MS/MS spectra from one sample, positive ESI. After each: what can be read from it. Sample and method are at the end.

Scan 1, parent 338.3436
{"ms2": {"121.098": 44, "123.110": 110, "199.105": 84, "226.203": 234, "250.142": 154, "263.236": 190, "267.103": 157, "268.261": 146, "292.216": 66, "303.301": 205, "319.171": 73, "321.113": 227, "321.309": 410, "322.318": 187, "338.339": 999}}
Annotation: Composition C22H44NO+; not identified further. This scan alone may not settle the call. It comes off at 9.9 min.

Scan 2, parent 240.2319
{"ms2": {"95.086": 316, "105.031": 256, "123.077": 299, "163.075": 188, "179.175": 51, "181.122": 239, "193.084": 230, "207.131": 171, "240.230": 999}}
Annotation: Ion formula probably C15H30NO+. It comes off at 9.9 min.

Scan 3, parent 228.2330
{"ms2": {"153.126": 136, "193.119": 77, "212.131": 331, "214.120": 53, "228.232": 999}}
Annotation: Ion formula probably C14H30NO+. It comes off at 9.9 min.

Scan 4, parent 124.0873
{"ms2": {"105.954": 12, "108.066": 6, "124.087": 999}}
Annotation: Ion formula probably C6H10N3+. It comes off at 9.9 min.

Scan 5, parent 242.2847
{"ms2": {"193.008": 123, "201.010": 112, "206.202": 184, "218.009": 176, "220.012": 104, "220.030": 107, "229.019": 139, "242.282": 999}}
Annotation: Composition C16H36N+; not identified further. This scan alone may not settle the call. It comes off at 9.9 min.

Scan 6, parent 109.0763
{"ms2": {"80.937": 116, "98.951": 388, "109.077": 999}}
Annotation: Ion formula probably C6H9N2+. This scan alone may not settle the call. It comes off at 9.9 min.

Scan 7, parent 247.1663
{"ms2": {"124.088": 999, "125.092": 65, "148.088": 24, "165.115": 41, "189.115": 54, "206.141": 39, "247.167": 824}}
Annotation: Composition C12H19N6+; not identified further. This scan alone may not settle the call. (p = 0.97). It comes off at 9.9 min.
Annotated peaks: 124.088: C6H10N3+; 247.167: C12H19N6+ (precursor)

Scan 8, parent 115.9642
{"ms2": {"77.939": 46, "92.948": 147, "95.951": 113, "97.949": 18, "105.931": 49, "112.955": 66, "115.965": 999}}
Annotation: Likely inorganic or metal-containing ion. (p = 0.80). It comes off at 10.0 min.

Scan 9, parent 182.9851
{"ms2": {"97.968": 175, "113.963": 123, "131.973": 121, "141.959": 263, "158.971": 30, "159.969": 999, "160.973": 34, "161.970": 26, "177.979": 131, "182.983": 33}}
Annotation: Likely inorganic or metal-containing ion. (p = 0.80). It comes off at 10.0 min.

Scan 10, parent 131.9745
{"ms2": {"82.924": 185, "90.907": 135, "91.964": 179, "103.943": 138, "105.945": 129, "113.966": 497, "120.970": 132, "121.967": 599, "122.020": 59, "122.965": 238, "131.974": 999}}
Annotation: Likely inorganic or metal-containing ion. (p = 0.80). It comes off at 10.0 min.

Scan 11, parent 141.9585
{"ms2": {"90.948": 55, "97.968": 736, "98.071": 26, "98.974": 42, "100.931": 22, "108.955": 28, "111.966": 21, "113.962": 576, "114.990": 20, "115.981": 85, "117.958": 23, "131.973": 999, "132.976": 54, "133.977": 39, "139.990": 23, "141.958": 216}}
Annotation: Likely inorganic or metal-containing ion. (p = 0.80). It comes off at 10.0 min.

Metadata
MS platform: maXis
Preparation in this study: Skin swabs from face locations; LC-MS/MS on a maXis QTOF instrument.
Sample: run type: pooled QC
Data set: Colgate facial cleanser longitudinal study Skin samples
